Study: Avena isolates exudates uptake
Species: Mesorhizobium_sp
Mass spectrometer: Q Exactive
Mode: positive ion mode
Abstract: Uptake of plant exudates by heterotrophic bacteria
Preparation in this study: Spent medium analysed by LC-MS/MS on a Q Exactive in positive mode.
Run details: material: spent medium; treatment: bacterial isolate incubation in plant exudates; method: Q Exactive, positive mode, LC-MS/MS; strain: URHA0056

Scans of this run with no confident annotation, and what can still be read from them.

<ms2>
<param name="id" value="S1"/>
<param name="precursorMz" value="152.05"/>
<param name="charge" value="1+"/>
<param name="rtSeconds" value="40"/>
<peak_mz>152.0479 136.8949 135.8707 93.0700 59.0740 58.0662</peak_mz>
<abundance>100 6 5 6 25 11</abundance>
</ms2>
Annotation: Fragments with one fitting formula: 58.0662 C3H8N+. Formula: undetermined. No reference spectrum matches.

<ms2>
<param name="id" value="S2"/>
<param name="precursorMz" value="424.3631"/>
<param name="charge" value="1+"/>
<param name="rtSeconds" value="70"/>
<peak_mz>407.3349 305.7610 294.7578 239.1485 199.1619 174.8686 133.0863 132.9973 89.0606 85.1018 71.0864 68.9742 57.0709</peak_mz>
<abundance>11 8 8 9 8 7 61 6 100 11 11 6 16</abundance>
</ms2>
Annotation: Fragments with one fitting formula: 89.0606 C4H9O2+, 85.1018 C6H13+, 71.0864 C5H11+, 57.0709 C4H9+. Commonly read as 89.0606 (polyethylene glycol unit), though other structures fit. Formula: undetermined. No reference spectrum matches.

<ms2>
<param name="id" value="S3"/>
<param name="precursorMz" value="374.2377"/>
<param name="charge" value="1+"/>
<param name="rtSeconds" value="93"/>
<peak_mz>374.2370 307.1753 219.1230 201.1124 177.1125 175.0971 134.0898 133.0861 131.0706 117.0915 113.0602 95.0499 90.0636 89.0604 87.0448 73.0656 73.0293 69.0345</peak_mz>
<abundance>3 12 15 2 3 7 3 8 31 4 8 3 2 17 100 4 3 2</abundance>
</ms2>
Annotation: Fragments with one fitting formula: 89.0604 C4H9O2+, 87.0448 C4H7O2+. Commonly read as 89.0604 (polyethylene glycol unit), though other structures fit. Formula: undetermined. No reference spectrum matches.

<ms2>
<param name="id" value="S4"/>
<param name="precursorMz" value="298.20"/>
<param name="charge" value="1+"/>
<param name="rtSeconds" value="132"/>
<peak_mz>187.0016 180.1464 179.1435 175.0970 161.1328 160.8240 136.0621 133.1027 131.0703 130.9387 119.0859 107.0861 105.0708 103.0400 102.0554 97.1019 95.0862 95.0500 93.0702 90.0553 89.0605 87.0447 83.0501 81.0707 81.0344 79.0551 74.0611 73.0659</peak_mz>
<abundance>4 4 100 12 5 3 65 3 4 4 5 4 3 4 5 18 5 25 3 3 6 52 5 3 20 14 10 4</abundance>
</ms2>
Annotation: Fragments with one fitting formula: 161.1328 C12H17+, 97.1019 C7H13+, 95.0500 C6H7O+, 89.0605 C4H9O2+, 87.0447 C4H7O2+, 81.0344 C5H5O+, 79.0551 C6H7+, 74.0611 C3H8NO+. Formula: undetermined. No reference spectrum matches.

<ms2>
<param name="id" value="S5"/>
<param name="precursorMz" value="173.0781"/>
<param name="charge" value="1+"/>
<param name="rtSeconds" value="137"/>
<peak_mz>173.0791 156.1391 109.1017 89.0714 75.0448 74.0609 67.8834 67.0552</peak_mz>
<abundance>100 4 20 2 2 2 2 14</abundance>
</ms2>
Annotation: Fragments with one fitting formula: 75.0448 C3H7O2+. Formula: undetermined. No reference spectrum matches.

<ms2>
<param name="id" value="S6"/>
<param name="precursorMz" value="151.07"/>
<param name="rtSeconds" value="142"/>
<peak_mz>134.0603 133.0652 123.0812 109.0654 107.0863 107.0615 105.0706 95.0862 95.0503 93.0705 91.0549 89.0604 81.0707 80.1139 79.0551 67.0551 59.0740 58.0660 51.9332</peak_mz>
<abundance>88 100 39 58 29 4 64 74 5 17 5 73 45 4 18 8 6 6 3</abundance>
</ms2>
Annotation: Formula: undetermined. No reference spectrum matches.

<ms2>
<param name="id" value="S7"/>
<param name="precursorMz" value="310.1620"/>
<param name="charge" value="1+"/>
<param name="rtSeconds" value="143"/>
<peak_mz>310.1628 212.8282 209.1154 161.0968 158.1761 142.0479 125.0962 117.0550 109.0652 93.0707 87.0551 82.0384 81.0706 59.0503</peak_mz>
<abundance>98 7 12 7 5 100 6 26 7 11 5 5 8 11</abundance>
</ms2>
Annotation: Fragments with one fitting formula: 117.0550 C5H9O3+, 93.0707 C7H9+, 87.0551 C3H7N2O+, 81.0706 C6H9+, 59.0503 C3H7O+. Formula: undetermined. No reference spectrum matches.

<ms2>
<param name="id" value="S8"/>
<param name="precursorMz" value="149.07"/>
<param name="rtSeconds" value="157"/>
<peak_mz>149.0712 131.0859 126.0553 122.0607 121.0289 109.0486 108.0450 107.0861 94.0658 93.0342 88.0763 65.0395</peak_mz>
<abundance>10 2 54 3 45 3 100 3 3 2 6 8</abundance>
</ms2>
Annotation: Fragments with one fitting formula: 88.0763 C4H10NO+, 65.0395 C5H5+. Formula: undetermined. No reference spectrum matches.
